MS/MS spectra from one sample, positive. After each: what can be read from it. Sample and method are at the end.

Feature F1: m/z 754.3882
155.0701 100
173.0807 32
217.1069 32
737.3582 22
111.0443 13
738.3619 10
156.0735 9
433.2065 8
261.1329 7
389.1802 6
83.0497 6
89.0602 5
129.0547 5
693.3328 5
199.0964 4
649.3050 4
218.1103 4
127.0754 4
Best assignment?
Ion C34H60NO17+, likely [M+NH4]+ of C34H56O17; structure open. Estimated probability 0.85. tR 297 s.
Annotated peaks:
- 737.3582 = C34H57O17+
- 693.3328 = C32H53O16+
- 433.2065 = C20H33O10+
- 389.1802 = C18H29O9+
- 261.1329 = C12H21O6+
- 217.1069 = C10H17O5+
- 199.0964 = C10H15O4+
- 129.0547 = C6H9O3+
- 111.0443 = C6H7O2+
- 89.0602 = C4H9O2+
- 83.0497 = C5H7O+

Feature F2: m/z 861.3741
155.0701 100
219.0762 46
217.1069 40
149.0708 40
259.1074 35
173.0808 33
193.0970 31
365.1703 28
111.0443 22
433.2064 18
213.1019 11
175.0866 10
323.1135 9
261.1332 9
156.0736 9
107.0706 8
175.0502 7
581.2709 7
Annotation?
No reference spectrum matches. No confident formula. Fragments with one fitting formula: 107.0706 C4H11O3+. tR 300 s.

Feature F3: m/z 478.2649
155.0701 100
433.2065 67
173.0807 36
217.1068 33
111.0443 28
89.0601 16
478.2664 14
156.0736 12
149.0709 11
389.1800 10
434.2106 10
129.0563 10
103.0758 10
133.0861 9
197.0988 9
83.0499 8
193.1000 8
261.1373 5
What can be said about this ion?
Ion C22H40NO10+, likely [M+NH4]+ of C22H36O10; structure open. This scan alone may not settle the call. Estimated probability 0.78. tR 304 s.
Annotated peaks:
- 478.2664 = precursor
- 433.2065 = C20H33O10+
- 389.1800 = C18H29O9+
- 217.1068 = C10H17O5+
- 133.0861 = C6H13O3+
- 111.0443 = C6H7O2+
- 103.0758 = C5H11O2+
- 89.0601 = C4H9O2+
- 83.0499 = C5H7O+

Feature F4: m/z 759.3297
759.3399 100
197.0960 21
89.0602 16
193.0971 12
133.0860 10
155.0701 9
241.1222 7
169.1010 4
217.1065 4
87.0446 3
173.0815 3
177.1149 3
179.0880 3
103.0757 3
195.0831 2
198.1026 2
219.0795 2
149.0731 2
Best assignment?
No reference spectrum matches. No confident formula. Fragments with one fitting formula: 169.1010 C13H13+, 89.0602 C4H9O2+, 87.0446 C4H7O2+. Commonly read as 89.0602 (polyethylene glycol unit), though other structures fit. tR 302 s.

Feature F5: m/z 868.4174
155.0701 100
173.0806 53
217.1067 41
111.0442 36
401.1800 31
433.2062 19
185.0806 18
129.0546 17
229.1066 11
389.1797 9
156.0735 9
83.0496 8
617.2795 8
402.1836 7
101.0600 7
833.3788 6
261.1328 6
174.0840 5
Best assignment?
Ion formula probably C39H66NO20+. Estimated probability 0.85. tR 303 s.
Annotated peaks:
- 833.3788 = C39H61O19+
- 617.2795 = C29H45O14+
- 433.2062 = C20H33O10+
- 401.1800 = C19H29O9+
- 389.1797 = C18H29O9+
- 261.1328 = C12H21O6+
- 229.1066 = C11H17O5+
- 217.1067 = C10H17O5+
- 185.0806 = C9H13O4+
- 129.0546 = C6H9O3+
- 111.0442 = C6H7O2+
- 101.0600 = C5H9O2+
- 83.0496 = C5H7O+

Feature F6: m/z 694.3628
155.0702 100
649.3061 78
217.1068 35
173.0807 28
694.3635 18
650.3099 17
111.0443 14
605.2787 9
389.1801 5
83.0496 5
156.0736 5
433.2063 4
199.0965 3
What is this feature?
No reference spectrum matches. No confident formula. Mass differences fit C2H7N to 649.3061. Fragments with one fitting formula: 83.0496 C5H7O+. tR 293 s.

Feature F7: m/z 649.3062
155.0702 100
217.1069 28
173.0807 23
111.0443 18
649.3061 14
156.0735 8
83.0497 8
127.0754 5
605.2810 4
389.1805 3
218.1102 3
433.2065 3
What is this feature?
Ion formula probably C30H49O15+. Estimated probability 0.66. tR 295 s.
Annotated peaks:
- 649.3061 = precursor
- 217.1069 = C10H17O5+
- 127.0754 = C7H11O2+
- 111.0443 = C6H7O2+
- 83.0497 = C5H7O+
Chance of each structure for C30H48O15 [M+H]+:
- O=C1CCCCC(=O)OCCOCCOC(=O)CCCCC(=O)OCCOCCOC(=O)CCCCC(=O)OCCOCCO1 (in silico) 0.22
- not listed 0.78

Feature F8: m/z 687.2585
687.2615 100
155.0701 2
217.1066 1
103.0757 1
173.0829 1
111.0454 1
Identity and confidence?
Ion formula probably C30H48KO15+. This ion alone may not settle the call. Estimated probability 0.72. tR 299 s.
Annotated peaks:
- 687.2615 = precursor
- 217.1066 = C10H17O5+
- 103.0757 = C5H11O2+

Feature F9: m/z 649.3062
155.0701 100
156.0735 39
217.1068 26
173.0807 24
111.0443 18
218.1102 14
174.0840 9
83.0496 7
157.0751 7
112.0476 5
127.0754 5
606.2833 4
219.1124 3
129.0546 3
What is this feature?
Ion formula probably C30H49O15+. Estimated probability 0.66. tR 296 s.
Annotated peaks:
- 218.1102 = C17H14+•
- 217.1068 = C10H17O5+
- 127.0754 = C7H11O2+
- 111.0443 = C6H7O2+
- 83.0496 = C5H7O+
Chance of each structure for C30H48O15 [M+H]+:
- O=C1CCCCC(=O)OCCOCCOC(=O)CCCCC(=O)OCCOCCOC(=O)CCCCC(=O)OCCOCCO1 (in silico) 0.22
- not listed 0.78

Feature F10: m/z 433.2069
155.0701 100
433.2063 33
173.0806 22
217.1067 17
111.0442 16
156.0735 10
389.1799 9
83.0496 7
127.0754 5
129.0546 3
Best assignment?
[M+H]+ of C20H32O10; best candidate, uncertain: 1,4,7,14,17,20-hexaoxacyclohexacosane-8,13,21,26-tetrone, O=C1CCCCC(=O)OCCOCCOC(=O)CCCCC(=O)OCCOCCO1. Class: Carboxylic acids and derivatives. Estimated probability 0.67. tR 304 s.
Annotated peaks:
- 433.2063 = precursor
- 389.1799 = C18H29O9+
- 217.1067 = C10H17O5+
- 127.0754 = C7H11O2+
- 111.0442 = C6H7O2+
- 83.0496 = C5H7O+
Chance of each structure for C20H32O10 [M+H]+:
- 1,4,7,14,17,20-hexaoxacyclohexacosane-8,13,21,26-tetrone, O=C1CCCCC(=O)OCCOCCOC(=O)CCCCC(=O)OCCOCCO1 0.67
- not listed 0.33

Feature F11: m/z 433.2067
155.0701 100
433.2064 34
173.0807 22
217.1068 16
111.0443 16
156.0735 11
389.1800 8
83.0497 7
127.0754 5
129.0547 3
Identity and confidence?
[M+H]+ of C20H32O10; best candidate, uncertain: 1,4,7,14,17,20-hexaoxacyclohexacosane-8,13,21,26-tetrone, O=C1CCCCC(=O)OCCOCCOC(=O)CCCCC(=O)OCCOCCO1. Class: Carboxylic acids and derivatives. Estimated probability 0.67. tR 298 s.
Annotated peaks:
- 433.2064 = precursor
- 389.1800 = C18H29O9+
- 217.1068 = C10H17O5+
- 127.0754 = C7H11O2+
- 111.0443 = C6H7O2+
- 83.0497 = C5H7O+
Chance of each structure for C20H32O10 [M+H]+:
- 1,4,7,14,17,20-hexaoxacyclohexacosane-8,13,21,26-tetrone, O=C1CCCCC(=O)OCCOCCOC(=O)CCCCC(=O)OCCOCCO1 0.67
- not listed 0.33

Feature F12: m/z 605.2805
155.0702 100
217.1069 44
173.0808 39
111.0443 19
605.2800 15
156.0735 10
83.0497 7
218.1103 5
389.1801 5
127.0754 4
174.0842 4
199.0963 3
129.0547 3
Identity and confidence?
Ion C28H45O14+, likely [M+H]+ of C28H44O14; structure open. Estimated probability 0.71. tR 296 s.
Annotated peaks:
- 605.2800 = precursor
- 389.1801 = C18H29O9+
- 217.1069 = C10H17O5+
- 127.0754 = C7H11O2+
- 111.0443 = C6H7O2+
- 83.0497 = C5H7O+

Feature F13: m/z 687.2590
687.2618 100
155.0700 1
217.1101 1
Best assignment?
Ion C30H48KO15+, likely [M+K]+ of C30H48O15; structure open. Class: Carboxylic acids and derivatives. This ion alone may not settle the call. Estimated probability 0.82. tR 293 s.

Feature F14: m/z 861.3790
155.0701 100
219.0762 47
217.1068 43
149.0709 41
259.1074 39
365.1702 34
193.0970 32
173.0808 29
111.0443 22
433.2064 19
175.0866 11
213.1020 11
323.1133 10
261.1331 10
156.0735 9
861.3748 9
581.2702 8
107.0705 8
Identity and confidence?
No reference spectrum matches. No confident formula. Fragments with one fitting formula: 107.0705 C4H11O3+. tR 294 s.

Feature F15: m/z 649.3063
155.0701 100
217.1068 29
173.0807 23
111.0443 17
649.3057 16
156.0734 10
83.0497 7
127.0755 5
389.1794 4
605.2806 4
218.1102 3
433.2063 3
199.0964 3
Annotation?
Ion formula probably C30H49O15+. Estimated probability 0.66. tR 301 s.
Annotated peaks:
- 649.3057 = precursor
- 605.2806 = C28H45O14+
- 389.1794 = C18H29O9+
- 217.1068 = C10H17O5+
- 127.0755 = C7H11O2+
- 111.0443 = C6H7O2+
- 83.0497 = C5H7O+
Chance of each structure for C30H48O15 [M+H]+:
- O=C1CCCCC(=O)OCCOCCOC(=O)CCCCC(=O)OCCOCCOC(=O)CCCCC(=O)OCCOCCO1 (in silico) 0.22
- not listed 0.78

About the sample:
Sample origin: Homo sapiens
Mass spectrometer: Q Exactive
Preparation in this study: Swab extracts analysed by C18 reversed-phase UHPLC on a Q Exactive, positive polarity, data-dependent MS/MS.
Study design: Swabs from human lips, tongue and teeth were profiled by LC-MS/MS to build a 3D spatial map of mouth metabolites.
Method: C18 RP-UHPLC, Q Exactive, positive mode
Material: mouth swab
Title: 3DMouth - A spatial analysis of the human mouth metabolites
